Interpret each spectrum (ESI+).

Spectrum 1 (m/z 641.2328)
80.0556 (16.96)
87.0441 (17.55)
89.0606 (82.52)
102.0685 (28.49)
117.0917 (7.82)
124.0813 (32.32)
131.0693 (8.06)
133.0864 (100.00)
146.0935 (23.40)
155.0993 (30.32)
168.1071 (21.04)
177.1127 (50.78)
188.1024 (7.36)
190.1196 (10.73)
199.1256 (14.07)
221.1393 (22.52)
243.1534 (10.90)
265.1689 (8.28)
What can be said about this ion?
Low-mass fragments fit 117.0917 C6H13O2+, 87.0441 C4H7O2+. Retention 4.5 min.

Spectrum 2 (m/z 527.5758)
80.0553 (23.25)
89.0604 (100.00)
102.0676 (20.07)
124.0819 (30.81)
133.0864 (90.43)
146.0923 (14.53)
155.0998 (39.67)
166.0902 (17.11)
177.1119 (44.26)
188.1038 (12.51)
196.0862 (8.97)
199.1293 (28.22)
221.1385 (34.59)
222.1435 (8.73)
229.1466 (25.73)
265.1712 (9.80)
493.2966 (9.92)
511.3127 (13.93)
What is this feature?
Low-mass fragments fit 89.0604 C4H9O2+. Often a marker: 89.0604 (polyethylene glycol unit); isomers are possible. Retention 4.0 min.

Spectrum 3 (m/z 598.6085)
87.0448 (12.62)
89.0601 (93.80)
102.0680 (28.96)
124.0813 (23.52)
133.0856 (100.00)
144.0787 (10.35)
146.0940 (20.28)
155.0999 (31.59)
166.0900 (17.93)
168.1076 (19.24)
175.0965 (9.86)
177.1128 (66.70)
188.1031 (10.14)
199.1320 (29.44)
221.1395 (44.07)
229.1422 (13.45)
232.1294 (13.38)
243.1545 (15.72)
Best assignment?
Low-mass fragments fit 89.0601 C4H9O2+, 87.0448 C4H7O2+. Often a marker: 89.0601 (polyethylene glycol unit); isomers are possible. Retention 4.1 min.

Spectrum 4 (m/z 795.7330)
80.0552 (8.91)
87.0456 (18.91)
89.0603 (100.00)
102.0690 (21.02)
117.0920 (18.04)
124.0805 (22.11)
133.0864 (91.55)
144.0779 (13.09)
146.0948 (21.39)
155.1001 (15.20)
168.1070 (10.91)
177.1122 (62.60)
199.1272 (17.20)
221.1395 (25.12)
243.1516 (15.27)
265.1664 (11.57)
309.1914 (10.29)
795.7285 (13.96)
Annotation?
Low-mass fragments fit 89.0603 C4H9O2+. Often a marker: 89.0603 (polyethylene glycol unit); isomers are possible. Retention 4.3 min.

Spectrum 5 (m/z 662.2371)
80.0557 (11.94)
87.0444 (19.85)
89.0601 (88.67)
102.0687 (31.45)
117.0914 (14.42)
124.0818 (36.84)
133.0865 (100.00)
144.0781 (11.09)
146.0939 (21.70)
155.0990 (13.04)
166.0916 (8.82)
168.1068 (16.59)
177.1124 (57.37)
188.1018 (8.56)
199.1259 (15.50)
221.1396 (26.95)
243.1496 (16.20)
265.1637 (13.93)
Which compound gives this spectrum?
Low-mass fragments fit 117.0914 C6H13O2+, 89.0601 C4H9O2+, 87.0444 C4H7O2+. Often a marker: 89.0601 (polyethylene glycol unit); isomers are possible. Retention 4.5 min.

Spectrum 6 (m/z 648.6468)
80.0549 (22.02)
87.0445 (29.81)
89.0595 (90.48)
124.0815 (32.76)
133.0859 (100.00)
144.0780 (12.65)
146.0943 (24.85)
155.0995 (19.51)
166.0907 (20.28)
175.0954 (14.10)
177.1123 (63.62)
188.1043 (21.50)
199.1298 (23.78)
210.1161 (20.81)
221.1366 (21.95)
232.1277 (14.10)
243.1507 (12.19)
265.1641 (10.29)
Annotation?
Low-mass fragments fit 89.0595 C4H9O2+, 87.0445 C4H7O2+. Often a marker: 89.0595 (polyethylene glycol unit); isomers are possible. Retention 4.2 min.

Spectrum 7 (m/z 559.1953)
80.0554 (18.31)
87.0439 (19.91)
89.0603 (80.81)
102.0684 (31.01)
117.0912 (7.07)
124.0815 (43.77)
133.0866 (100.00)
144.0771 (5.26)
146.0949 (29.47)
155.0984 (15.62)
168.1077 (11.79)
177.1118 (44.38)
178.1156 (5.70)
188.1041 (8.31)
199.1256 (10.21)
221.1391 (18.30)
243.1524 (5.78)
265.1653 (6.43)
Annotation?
Low-mass fragments fit 117.0912 C6H13O2+, 89.0603 C4H9O2+, 87.0439 C4H7O2+. Often a marker: 89.0603 (polyethylene glycol unit); isomers are possible. Retention 4.4 min.

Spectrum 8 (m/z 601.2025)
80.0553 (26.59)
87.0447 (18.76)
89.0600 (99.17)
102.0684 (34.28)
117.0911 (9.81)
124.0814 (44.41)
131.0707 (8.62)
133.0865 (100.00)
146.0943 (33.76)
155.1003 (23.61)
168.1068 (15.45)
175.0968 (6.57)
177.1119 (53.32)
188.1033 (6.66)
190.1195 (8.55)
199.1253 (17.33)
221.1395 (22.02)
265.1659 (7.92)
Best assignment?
Low-mass fragments fit 131.0707 C6H11O3+, 117.0911 C6H13O2+, 89.0600 C4H9O2+, 87.0447 C4H7O2+. Often a marker: 89.0600 (polyethylene glycol unit); isomers are possible. Retention 4.4 min.

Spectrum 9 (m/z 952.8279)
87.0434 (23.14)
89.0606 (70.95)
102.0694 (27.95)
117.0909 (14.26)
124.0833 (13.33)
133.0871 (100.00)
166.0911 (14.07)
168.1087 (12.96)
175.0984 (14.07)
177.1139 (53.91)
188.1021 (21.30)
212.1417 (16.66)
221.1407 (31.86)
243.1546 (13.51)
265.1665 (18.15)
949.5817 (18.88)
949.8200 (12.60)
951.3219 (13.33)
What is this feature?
Low-mass fragments fit 87.0434 C4H7O2+. Retention 4.4 min.

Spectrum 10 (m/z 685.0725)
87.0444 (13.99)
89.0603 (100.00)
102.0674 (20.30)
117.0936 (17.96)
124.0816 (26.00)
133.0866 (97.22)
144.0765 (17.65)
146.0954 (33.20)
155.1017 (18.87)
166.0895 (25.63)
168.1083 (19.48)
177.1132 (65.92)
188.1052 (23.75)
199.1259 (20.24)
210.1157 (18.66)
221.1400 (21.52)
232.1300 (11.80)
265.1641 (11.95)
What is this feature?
Low-mass fragments fit 146.0954 C10H12N+, 89.0603 C4H9O2+, 87.0444 C4H7O2+. Often a marker: 89.0603 (polyethylene glycol unit); isomers are possible. Retention 4.5 min.

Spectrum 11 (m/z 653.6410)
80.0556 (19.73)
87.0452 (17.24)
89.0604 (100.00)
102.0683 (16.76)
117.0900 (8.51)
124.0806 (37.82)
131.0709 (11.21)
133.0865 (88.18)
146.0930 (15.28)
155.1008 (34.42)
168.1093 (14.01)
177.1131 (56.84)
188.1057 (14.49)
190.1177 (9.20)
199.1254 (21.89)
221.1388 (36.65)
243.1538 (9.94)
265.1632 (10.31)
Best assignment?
Low-mass fragments fit 131.0709 C6H11O3+, 89.0604 C4H9O2+. Often a marker: 89.0604 (polyethylene glycol unit); isomers are possible. Retention 4.2 min.

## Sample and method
Organism: Homo sapiens
Acquired on: maXis impact HD
Preparation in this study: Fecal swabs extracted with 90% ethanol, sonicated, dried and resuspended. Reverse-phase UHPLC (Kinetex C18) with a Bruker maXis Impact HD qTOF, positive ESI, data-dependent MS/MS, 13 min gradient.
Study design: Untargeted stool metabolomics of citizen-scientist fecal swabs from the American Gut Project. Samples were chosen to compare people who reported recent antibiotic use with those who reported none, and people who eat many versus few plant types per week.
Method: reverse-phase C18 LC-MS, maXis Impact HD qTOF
Material: stool (fecal swab)
Extract: 90% ethanol-water
Data set: American Gut Phase 1 - Metabolomics
Tags: human, stool, fecal, metabolome
